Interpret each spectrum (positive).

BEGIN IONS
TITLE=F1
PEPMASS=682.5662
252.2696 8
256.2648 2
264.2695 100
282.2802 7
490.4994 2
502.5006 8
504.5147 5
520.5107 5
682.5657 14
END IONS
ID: Composition C40H76NO7+; not identified further. tR 563 s. Collision energy 25.

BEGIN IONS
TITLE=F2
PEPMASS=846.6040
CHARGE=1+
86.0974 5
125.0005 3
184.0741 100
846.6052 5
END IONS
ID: Ion C49H85NO8P+, likely [M+H]+ of C49H84NO8P; structure open. Likely class: Glycerophospholipids. tR 564 s. Collision energy 25.
Annotated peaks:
  86.0974 C5H12N+
  184.0741 C5H15NO4P+
  846.6052 C49H85NO8P+ (precursor)

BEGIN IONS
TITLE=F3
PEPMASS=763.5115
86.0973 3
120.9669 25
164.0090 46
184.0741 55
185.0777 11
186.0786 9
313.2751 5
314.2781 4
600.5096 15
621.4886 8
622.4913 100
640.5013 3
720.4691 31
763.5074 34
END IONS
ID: Composition C41H74NNaO8P+; not identified further. Likely class: Glycerophospholipids. What was isolated is the M+1 isotope of that ion. tR 564 s. Collision energy 25.

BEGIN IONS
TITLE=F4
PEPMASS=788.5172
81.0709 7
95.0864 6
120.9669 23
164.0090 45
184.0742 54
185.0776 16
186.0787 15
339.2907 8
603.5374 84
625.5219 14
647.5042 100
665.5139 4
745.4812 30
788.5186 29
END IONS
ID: Small ions: 95.0864 C7H11+, 81.0709 C6H9+. Formula: undetermined. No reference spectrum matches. tR 569 s. Collision energy 25.

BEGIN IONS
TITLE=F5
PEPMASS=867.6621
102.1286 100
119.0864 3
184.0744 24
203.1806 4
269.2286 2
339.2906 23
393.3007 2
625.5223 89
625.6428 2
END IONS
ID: Ion formula probably C49H92N2O8P+. tR 571 s. Collision energy 25.
Annotated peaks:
  102.1286 C6H16N+
  184.0744 C5H15NO4P+
Possible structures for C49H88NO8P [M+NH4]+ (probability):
  CCCCCC=CCC=CCC=CCC=CCCCC(=O)OCC(COP(=O)(O)OCCN(C)C)OC(=O)CCCCCCCCCCCC=CCCCCCCCC: 17%
  CCCCCC=CCC=CCC=CCC=CCCCC(=O)OC(COC(=O)CCCCCCCCCCCC=CCCCCCCCC)COP(=O)(O)OCCN(C)C: 6%
  something else: 77%

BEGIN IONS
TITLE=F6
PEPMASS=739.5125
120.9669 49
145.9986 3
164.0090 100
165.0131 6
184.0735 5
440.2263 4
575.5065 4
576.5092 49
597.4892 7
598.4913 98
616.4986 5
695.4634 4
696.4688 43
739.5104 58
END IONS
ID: Likely the lipid PE 34:2 (C39H74NO8P, [M+Na]+). What was isolated is the M+1 isotope of that ion. tR 578 s. Collision energy 25.

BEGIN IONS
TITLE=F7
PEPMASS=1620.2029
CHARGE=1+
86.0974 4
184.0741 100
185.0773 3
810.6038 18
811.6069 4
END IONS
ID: Likely the lipid PC 38:4 (C46H84NO8P, [2M+H]+). This ion alone may not settle the call. tR 579 s. Collision energy 25.
Annotated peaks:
  86.0974 C5H12N+
  184.0741 C5H15NO4P+

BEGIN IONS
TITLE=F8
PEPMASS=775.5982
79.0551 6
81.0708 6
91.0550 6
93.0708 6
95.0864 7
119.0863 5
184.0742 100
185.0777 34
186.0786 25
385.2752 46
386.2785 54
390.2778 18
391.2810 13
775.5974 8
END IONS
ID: Small ions: 119.0863 C9H11+, 95.0864 C7H11+, 93.0708 C7H9+, 91.0550 C7H7+, 81.0708 C6H9+, 79.0551 C6H7+. Formula: undetermined. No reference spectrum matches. The spectrum may be mixed. tR 582 s. Collision energy 25.

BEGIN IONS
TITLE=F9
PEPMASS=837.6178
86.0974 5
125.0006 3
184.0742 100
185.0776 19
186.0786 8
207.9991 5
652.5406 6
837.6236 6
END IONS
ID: Ion formula probably C47H86N2O8P+. tR 583 s. Collision energy 25.
Annotated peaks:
  86.0974 C5H12N+
  184.0742 C5H15NO4P+
  837.6236 C47H86N2O8P+ (precursor)

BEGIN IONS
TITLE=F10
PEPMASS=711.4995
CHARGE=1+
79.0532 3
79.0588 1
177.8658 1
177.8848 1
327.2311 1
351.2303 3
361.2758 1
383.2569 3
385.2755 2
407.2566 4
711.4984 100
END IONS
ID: Composition C45H68NaO5+; not identified further. This ion alone may not settle the call. tR 585 s. Collision energy 25.

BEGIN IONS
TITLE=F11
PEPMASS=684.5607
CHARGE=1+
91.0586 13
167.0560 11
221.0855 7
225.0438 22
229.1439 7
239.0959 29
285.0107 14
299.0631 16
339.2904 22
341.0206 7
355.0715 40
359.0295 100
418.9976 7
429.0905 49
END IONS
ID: Likely siloxane background ion. tR 587 s. Collision energy 25.

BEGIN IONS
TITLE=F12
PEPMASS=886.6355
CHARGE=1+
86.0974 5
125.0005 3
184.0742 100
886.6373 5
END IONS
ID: Ion C52H89NO8P+, likely [M+H]+ of C52H88NO8P; structure open. tR 588 s. Collision energy 25.
Annotated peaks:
  86.0974 C5H12N+
  184.0742 C5H15NO4P+
  886.6373 C52H89NO8P+ (precursor)

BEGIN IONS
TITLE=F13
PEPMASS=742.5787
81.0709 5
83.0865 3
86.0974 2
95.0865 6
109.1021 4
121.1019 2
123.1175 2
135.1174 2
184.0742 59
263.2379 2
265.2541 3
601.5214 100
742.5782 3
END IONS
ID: Ion formula probably C42H81NO7P+. The spectrum may be mixed. tR 589 s. Collision energy 25.

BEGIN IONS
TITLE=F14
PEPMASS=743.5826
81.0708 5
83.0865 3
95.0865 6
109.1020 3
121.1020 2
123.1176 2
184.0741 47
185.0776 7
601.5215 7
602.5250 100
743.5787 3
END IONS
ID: Likely the lipid PC O-34:3 (C42H80NO7P, [M+H]+). What was isolated is the M+1 isotope of that ion. The spectrum may be mixed. tR 589 s. Collision energy 25.

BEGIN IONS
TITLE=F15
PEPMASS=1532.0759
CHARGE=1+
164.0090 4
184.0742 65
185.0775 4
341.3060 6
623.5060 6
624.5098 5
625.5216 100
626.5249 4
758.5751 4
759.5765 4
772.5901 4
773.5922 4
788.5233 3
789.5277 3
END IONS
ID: Ion formula probably C86H153N2O16P2+. This ion alone may not settle the call. Some main peaks are unassigned, so the spectrum may be mixed. tR 590 s. Collision energy 25.

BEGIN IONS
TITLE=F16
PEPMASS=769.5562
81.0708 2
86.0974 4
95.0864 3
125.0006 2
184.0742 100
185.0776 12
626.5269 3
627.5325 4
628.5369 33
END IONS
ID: Ion formula probably C42H78N2O8P+. This scan alone may not settle the call. The spectrum may be mixed. tR 591 s. Collision energy 25.
Annotated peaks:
  86.0974 C5H12N+
  184.0742 C5H15NO4P+
  628.5369 C40H70NO4+

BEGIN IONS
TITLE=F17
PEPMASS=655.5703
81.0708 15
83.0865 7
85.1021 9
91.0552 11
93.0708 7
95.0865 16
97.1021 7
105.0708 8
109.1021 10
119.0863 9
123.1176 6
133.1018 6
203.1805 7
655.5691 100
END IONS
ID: Ion C43H75O4+, likely [M+H-H2O]+ of C43H76O5; structure open. Likely class: Glycerolipids. tR 591 s. Collision energy 25.
Annotated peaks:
  81.0708 C6H9+
  83.0865 C6H11+
  85.1021 C6H13+
  91.0552 C7H7+
  93.0708 C7H9+
  95.0865 C7H11+
  97.1021 C7H13+
  105.0708 C8H9+
  109.1021 C8H13+
  119.0863 C9H11+
  123.1176 C9H15+
  133.1018 C10H13+
  203.1805 C15H23+
  655.5691 C43H75O4+ (precursor)

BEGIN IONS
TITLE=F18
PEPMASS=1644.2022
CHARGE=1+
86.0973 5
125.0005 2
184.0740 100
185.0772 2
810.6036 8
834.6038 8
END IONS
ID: Ion C94H169N2O16P2+, likely [2M+H]+ of C47H84NO8P; structure open. Likely class: Glycerophospholipids. This ion alone may not settle the call. tR 594 s. Collision energy 25.
Annotated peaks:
  86.0973 C5H12N+
  184.0740 C5H15NO4P+

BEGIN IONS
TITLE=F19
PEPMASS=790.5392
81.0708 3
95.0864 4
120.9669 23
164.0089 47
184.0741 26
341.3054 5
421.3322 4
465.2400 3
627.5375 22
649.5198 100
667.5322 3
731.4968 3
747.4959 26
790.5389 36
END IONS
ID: Ion formula probably C43H78NNaO8P+. Likely class: Glycerophospholipids. This scan alone may not settle the call. tR 599 s. Collision energy 25.
Annotated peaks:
  164.0089 C2H8NNaO4P+
  649.5198 C41H70NaO4+
  790.5389 C43H78NNaO8P+ (precursor)

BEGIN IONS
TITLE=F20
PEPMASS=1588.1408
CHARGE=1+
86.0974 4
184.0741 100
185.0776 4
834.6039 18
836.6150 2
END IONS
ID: A weak lead: PE 40:5, C45H80NO8P, [2M+H]+. This ion alone may not settle the call. tR 600 s. Collision energy 25.
Annotated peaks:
  86.0974 C5H12N+
  184.0741 C5H15NO4P+

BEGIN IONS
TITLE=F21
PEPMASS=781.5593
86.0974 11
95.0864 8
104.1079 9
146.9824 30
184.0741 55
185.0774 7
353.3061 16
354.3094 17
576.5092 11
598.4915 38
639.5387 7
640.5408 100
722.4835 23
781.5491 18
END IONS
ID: Ion formula probably C44H79NO8P+. Likely class: Glycerophospholipids. What was isolated is the M+1 isotope of that ion. tR 600 s. Collision energy 25.

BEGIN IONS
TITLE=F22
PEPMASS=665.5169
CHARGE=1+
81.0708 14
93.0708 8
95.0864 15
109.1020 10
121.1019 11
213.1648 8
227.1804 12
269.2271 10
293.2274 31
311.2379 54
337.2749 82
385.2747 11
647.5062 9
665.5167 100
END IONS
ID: Composition C43H69O5+; not identified further. tR 600 s. Collision energy 25.

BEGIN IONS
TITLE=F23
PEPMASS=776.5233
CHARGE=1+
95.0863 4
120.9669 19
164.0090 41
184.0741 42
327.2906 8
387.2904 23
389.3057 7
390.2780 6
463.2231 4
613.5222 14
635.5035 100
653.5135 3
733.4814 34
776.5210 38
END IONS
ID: Composition C42H76NNaO8P+; not identified further. tR 601 s. Collision energy 25.
Annotated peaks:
  95.0863 C7H11+
  164.0090 C2H8NNaO4P+
  387.2904 C23H40NaO3+
  389.3057 C23H42NaO3+
  390.2780 C18H42NNaO4P+
  733.4814 C40H71NaO8P+ (C2H5N lost)
  776.5210 C42H76NNaO8P+ (precursor)

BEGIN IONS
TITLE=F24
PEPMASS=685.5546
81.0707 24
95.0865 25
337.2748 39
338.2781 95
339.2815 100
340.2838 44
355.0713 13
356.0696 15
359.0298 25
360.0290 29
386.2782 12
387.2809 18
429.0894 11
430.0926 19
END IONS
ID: Ion formula probably C42H73N2O5+. This ion alone may not settle the call. tR 601 s. Collision energy 25.

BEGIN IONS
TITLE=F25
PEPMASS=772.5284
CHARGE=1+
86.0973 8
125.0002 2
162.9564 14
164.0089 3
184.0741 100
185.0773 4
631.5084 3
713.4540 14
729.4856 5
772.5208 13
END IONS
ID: Ion formula probably C43H76NNaO7P+. This scan alone may not settle the call. tR 602 s. Collision energy 25.
Annotated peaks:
  86.0973 C5H12N+

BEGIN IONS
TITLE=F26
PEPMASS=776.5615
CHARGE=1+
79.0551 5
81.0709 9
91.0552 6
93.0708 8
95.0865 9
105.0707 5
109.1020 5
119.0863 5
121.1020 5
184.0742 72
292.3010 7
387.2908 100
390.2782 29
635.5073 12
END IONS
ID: Composition C45H79NO7P+; not identified further. Likely class: Glycerophospholipids. tR 604 s. Collision energy 25.
Annotated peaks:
  79.0551 C6H7+
  81.0709 C6H9+
  91.0552 C7H7+
  93.0708 C7H9+
  95.0865 C7H11+
  105.0707 C8H9+
  109.1020 C8H13+
  119.0863 C9H11+
  184.0742 C5H15NO4P+
  390.2782 C24H38O4+•

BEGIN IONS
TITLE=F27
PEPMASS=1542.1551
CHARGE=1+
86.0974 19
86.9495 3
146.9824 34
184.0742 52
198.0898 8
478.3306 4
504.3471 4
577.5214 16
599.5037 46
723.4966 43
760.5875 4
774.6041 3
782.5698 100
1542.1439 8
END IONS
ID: Ion formula probably C84H164N2NaO16P2+. This ion alone may not settle the call. Some main peaks are unassigned, so the spectrum may be mixed. tR 607 s. Collision energy 25.

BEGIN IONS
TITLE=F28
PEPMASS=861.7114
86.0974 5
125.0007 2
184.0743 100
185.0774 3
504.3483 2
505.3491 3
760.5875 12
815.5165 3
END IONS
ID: Ion C48H98N2O8P+, likely [M+NH4]+ of C48H94NO8P; structure open. tR 612 s. Collision energy 25.
Annotated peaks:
  86.0974 C5H12N+
  184.0743 C5H15NO4P+

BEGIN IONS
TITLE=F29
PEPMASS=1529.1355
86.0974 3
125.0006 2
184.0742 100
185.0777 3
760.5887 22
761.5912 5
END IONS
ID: Ion formula probably C84H160N3O16P2+. tR 614 s. Collision energy 25.

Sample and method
Instrument: Thermo Q Exactive Plus Orbitrap
Sample: method: positive mode, reversed phase C18; run type: pooled QC; material: Liver; chromatography: Reversed phase; ACQUITY UPLC CSH C18 (100 x 2.1mm,1.7um)
Title: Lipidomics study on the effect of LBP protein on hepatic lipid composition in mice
